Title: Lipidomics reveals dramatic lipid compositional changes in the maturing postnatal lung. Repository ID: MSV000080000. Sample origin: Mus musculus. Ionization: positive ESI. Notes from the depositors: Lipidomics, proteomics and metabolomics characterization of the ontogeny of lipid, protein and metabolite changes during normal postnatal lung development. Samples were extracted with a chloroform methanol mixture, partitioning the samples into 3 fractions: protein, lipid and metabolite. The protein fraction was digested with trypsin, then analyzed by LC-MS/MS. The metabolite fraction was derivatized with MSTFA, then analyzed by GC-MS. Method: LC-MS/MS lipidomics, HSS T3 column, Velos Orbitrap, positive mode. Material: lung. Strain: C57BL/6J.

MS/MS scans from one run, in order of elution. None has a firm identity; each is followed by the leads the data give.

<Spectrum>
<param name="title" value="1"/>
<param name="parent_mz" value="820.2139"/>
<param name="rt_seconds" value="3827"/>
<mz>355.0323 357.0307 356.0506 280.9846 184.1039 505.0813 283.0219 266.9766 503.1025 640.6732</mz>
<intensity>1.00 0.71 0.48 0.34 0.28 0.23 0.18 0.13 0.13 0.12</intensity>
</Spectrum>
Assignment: Likely siloxane background ion. A better scan would help confirm this.

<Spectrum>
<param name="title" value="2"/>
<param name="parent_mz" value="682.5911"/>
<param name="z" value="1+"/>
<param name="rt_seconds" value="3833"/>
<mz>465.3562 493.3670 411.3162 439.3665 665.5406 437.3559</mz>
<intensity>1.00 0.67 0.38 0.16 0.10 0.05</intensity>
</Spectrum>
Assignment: Composition C41H80NO6+; not identified further. A better scan would help confirm this. Some main peaks are unassigned, so the spectrum may be mixed.

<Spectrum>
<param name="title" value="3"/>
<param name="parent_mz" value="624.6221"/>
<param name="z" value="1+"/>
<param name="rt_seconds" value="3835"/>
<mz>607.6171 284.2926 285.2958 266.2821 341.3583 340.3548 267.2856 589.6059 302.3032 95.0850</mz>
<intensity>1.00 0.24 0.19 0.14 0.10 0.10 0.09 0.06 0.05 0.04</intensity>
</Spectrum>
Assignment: Composition C40H82NO3+; not identified further. Some main peaks are unassigned, so the spectrum may be mixed.

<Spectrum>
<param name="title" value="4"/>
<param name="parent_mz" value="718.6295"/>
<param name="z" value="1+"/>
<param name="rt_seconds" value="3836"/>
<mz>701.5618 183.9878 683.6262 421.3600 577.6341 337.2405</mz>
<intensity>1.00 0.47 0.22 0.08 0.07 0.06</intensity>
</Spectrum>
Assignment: Best ion formula, uncertain: C45H84NO5+. A better scan would help confirm this. Some main peaks are unassigned, so the spectrum may be mixed.

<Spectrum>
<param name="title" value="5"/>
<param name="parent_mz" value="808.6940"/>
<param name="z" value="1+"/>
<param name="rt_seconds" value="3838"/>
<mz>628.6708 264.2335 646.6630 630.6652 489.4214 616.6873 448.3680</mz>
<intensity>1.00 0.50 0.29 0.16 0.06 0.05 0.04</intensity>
<ann>"C44H86N+ (loss of C5H8O7)" "" "" "" "" "" ""</ann>
</Spectrum>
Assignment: Likely formula C49H95NO8 ([M+H-H2O]+, ion C49H94NO7+). A better scan would help confirm this.

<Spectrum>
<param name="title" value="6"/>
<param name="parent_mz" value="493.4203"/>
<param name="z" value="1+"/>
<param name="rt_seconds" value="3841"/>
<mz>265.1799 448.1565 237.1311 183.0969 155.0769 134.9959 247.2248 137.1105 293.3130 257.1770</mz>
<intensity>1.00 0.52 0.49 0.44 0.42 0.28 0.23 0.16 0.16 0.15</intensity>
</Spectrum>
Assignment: Composition C31H57O4+; not identified further. A better scan would help confirm this.

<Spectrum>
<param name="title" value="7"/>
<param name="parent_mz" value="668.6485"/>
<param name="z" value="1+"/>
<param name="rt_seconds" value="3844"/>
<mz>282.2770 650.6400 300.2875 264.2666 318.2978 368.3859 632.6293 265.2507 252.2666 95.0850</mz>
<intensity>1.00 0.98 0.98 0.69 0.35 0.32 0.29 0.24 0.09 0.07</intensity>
<ann>"C18H36NO+" "C42H84NO3+ (loss of H2O)" "C18H38NO2+" "C18H34N+" "C18H40NO3+" "C24H50NO+" "C42H82NO2+ (loss of 2 H2O)" "C18H33O+" "C17H34N+" "C7H11+"</ann>
</Spectrum>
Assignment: Tentatively the lipid Cer 42:0;O3 (C42H85NO4, [M+H]+).

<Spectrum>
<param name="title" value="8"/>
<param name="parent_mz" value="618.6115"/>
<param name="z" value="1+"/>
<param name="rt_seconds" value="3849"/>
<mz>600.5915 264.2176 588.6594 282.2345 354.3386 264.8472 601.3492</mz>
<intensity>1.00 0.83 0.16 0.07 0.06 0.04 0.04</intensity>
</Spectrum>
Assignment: Composition C41H80NO2+; not identified further. A better scan would help confirm this. Some main peaks are unassigned, so the spectrum may be mixed.
